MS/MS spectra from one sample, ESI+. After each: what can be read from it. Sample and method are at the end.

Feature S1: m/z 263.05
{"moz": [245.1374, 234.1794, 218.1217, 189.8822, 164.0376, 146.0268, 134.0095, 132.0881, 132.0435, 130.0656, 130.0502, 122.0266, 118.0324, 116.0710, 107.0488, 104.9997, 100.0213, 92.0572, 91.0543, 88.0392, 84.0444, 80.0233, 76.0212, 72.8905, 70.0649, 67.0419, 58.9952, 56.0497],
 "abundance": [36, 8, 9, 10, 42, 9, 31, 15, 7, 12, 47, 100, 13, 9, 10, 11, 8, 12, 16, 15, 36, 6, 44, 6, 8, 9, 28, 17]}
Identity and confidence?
By mass alone: 130.0656 C9H8N+, 130.0502 C5H8NO3+, 107.0488 C7H7O+, 91.0543 C7H7+, 88.0392 C3H6NO2+, 84.0444 C4H6NO+, 56.0497 C3H6N+. Formula: undetermined. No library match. tR 415 s.

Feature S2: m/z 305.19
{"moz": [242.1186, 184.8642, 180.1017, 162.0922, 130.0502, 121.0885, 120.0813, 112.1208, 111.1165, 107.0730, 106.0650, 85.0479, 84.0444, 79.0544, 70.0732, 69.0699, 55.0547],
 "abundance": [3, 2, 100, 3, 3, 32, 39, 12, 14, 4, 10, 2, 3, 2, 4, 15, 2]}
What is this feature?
By mass alone: 111.1165 C8H15+, 69.0699 C5H9+. Formula: undetermined. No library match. tR 415 s.

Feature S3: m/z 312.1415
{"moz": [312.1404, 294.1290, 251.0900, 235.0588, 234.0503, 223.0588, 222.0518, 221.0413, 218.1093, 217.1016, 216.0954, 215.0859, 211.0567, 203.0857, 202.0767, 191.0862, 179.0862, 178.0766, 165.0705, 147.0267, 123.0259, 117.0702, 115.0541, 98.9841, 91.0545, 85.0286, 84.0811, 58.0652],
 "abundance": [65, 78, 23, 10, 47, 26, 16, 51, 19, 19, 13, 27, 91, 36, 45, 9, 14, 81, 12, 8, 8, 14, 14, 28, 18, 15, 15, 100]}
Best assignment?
By mass alone: 117.0702 C9H9+, 115.0541 C9H7+, 91.0545 C7H7+, 85.0286 C4H5O2+, 84.0811 C5H10N+, 58.0652 C3H8N+. Formula: undetermined. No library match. tR 416 s.

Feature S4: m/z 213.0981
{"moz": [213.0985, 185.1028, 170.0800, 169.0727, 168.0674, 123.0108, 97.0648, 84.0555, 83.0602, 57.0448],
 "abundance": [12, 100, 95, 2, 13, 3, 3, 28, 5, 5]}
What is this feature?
By mass alone: 84.0555 C3H6N3+, 57.0448 C2H5N2+. Formula: undetermined. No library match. tR 416 s.

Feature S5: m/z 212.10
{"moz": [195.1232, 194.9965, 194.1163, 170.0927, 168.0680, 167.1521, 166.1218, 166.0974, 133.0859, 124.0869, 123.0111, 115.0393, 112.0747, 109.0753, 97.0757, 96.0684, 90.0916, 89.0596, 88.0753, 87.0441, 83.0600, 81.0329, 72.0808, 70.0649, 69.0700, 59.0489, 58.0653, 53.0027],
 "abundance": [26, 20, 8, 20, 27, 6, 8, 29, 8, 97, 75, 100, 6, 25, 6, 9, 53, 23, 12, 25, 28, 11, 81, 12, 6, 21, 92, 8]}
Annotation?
By mass alone: 170.0927 C7H12N3O2+, 133.0859 C6H13O3+, 115.0393 C5H7O3+, 97.0757 C5H9N2+, 90.0916 C4H12NO+, 89.0596 C4H9O2+, 88.0753 C4H10NO+, 87.0441 C4H7O2+, 83.0600 C4H7N2+, 72.0808 C4H10N+, 70.0649 C4H8N+, 59.0489 C3H7O+, 58.0653 C3H8N+. Formula: undetermined. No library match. tR 417 s.

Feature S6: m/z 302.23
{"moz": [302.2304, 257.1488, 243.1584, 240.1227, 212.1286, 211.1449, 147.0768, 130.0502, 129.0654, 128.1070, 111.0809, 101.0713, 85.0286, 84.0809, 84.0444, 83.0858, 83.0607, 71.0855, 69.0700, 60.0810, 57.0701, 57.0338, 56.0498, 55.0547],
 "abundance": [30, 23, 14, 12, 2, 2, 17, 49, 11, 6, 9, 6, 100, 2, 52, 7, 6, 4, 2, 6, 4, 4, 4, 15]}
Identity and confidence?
By mass alone: 101.0713 C4H9N2O+, 85.0286 C4H5O2+, 84.0444 C4H6NO+, 83.0858 C6H11+, 83.0607 C4H7N2+, 60.0810 C3H10N+, 55.0547 C4H7+. Formula: undetermined. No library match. tR 417 s.

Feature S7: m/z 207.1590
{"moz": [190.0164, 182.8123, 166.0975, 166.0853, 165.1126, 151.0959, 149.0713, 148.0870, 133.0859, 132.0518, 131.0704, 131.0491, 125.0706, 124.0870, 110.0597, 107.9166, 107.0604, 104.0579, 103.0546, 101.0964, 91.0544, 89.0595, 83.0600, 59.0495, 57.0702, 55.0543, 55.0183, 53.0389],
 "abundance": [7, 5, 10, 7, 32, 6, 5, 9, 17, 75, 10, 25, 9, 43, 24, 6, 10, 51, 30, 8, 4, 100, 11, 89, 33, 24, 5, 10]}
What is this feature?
By mass alone: 165.1126 C7H17O4+, 148.0870 C8H10N3+, 133.0859 C6H13O3+, 124.0870 C6H10N3+, 107.0604 C6H7N2+, 101.0964 C6H13O+, 89.0595 C4H9O2+, 83.0600 C4H7N2+, 59.0495 C3H7O+, 57.0702 C4H9+. Formula: undetermined. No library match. tR 418 s.

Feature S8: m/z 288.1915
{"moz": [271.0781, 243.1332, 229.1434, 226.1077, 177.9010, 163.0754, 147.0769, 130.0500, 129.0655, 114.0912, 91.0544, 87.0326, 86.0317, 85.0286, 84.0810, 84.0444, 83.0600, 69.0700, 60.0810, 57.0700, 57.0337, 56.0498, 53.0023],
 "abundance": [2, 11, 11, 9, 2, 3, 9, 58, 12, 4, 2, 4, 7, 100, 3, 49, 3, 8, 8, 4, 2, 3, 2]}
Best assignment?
By mass alone: 147.0769 C5H11N2O3+, 130.0500 C5H8NO3+, 129.0655 C5H9N2O2+, 85.0286 C4H5O2+, 84.0444 C4H6NO+, 69.0700 C5H9+, 60.0810 C3H10N+. Formula: undetermined. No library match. tR 418 s.

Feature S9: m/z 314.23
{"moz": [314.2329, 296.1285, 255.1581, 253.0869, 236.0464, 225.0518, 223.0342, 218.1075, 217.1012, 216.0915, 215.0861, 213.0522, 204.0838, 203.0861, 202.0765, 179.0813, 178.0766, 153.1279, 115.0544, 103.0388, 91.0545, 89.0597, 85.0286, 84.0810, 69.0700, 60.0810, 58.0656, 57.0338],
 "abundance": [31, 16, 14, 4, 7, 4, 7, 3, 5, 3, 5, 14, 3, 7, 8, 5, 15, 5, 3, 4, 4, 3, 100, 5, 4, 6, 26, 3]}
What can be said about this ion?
By mass alone: 85.0286 C4H5O2+, 60.0810 C3H10N+, 58.0656 C3H8N+. Formula: undetermined. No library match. tR 418 s.

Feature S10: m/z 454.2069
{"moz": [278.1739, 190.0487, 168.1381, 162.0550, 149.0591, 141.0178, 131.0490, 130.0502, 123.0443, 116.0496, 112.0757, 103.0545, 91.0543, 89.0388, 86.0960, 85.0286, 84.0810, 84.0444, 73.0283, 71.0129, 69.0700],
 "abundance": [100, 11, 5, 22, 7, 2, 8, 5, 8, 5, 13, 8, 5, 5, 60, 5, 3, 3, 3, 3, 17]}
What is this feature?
By mass alone: 130.0502 C5H8NO3+, 123.0443 C7H7O2+, 116.0496 C8H6N+, 112.0757 C6H10NO+, 103.0545 C8H7+, 91.0543 C7H7+, 89.0388 C7H5+, 86.0960 C5H12N+, 69.0700 C5H9+. Formula: undetermined. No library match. tR 418 s.

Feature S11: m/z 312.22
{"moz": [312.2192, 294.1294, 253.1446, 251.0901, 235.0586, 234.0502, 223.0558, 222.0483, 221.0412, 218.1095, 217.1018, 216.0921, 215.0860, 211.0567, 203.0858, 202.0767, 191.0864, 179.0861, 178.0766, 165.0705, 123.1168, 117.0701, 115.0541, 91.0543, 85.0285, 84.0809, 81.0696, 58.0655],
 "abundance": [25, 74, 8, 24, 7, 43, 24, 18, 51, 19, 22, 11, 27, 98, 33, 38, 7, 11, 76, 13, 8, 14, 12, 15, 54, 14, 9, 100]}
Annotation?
By mass alone: 123.1168 C9H15+, 91.0543 C7H7+, 85.0285 C4H5O2+, 84.0809 C5H10N+, 81.0696 C6H9+, 58.0655 C3H8N+. Formula: undetermined. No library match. tR 418 s.

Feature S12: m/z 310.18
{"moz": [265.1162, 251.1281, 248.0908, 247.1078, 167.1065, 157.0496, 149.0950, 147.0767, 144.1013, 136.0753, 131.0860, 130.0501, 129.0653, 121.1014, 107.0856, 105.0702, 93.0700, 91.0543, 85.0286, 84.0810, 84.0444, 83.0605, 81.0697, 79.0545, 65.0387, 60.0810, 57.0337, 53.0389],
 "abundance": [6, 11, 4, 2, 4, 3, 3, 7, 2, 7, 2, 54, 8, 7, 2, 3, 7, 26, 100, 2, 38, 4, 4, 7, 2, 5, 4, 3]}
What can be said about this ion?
By mass alone: 147.0767 C5H11N2O3+, 136.0753 C8H10NO+, 121.1014 C9H13+, 93.0700 C7H9+, 91.0543 C7H7+, 85.0286 C4H5O2+, 84.0444 C4H6NO+, 79.0545 C6H7+. Formula: undetermined. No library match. tR 419 s.

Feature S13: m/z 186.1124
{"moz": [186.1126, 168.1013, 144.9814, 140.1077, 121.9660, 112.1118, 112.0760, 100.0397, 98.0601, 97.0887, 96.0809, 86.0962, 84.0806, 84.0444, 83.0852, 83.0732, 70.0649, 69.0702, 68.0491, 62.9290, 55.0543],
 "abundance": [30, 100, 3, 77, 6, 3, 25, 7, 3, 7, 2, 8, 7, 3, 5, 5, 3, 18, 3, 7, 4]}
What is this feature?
By mass alone: 112.0760 C6H10NO+, 100.0397 C4H6NO2+, 86.0962 C5H12N+, 84.0806 C5H10N+, 69.0702 C5H9+. Formula: undetermined. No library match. tR 419 s.

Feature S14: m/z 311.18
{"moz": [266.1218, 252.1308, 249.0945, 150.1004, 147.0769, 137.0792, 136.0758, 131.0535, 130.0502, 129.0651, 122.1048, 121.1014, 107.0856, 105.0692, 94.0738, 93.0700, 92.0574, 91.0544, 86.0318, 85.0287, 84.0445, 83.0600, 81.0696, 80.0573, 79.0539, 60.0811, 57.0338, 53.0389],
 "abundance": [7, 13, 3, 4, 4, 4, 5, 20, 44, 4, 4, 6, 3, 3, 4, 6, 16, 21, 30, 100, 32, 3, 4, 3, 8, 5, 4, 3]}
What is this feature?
By mass alone: 121.1014 C9H13+, 93.0700 C7H9+, 91.0544 C7H7+, 85.0287 C4H5O2+, 84.0445 C4H6NO+, 79.0539 C6H7+. Formula: undetermined. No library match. tR 419 s.

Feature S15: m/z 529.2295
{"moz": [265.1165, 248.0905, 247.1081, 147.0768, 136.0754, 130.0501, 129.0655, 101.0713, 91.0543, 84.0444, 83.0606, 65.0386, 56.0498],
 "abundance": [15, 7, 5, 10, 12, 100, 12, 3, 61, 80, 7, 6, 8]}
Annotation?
By mass alone: 147.0768 C5H11N2O3+, 136.0754 C8H10NO+, 130.0501 C5H8NO3+, 129.0655 C5H9N2O2+, 91.0543 C7H7+, 84.0444 C4H6NO+, 83.0606 C4H7N2+, 65.0386 C5H5+, 56.0498 C3H6N+. Formula: undetermined. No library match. tR 419 s.

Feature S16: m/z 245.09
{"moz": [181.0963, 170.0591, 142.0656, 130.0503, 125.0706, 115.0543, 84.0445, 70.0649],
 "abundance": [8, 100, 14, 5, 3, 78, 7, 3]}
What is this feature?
By mass alone: 115.0543 C9H7+, 84.0445 C4H6NO+. Formula: undetermined. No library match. tR 419 s.

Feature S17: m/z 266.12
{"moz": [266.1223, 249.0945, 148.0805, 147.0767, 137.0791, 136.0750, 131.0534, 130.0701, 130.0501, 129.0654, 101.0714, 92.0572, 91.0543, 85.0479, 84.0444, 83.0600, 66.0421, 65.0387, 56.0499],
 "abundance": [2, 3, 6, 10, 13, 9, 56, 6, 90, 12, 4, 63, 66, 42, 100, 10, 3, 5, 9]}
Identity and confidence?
By mass alone: 91.0543 C7H7+, 84.0444 C4H6NO+, 56.0499 C3H6N+. Formula: undetermined. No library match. tR 419 s.

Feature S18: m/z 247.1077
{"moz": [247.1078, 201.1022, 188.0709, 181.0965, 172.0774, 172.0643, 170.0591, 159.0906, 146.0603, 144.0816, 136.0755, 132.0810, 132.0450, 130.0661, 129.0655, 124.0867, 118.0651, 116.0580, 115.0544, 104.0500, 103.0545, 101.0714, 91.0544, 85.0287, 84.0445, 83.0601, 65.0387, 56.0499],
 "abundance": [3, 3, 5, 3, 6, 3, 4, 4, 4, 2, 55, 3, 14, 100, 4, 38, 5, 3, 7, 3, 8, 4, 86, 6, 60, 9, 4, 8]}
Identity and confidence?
By mass alone: 136.0755 C8H10NO+, 124.0867 C6H10N3+, 115.0544 C9H7+, 103.0545 C8H7+, 91.0544 C7H7+, 85.0287 C4H5O2+, 84.0445 C4H6NO+, 83.0601 C4H7N2+, 56.0499 C3H6N+. Formula: undetermined. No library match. tR 420 s.

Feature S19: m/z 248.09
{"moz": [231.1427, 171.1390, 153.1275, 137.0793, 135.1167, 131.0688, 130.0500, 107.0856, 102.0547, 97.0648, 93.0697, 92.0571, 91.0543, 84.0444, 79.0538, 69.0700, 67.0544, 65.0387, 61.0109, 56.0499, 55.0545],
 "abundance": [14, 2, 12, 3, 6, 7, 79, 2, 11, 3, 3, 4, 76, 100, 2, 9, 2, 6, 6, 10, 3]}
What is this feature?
By mass alone: 130.0500 C5H8NO3+, 102.0547 C4H8NO2+, 91.0543 C7H7+, 84.0444 C4H6NO+, 69.0700 C5H9+, 65.0387 C5H5+, 56.0499 C3H6N+. Formula: undetermined. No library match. tR 420 s.

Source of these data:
Source: Homo sapiens
Mass spectrometer: Q Exactive
Clinical group: resistant hypertension patients
Method: pHILIC, Q Exactive, positive mode MS/MS
Extract: chloroform/methanol/water (1:3:1)
Material: urine
Smoking: NonSmoker
Data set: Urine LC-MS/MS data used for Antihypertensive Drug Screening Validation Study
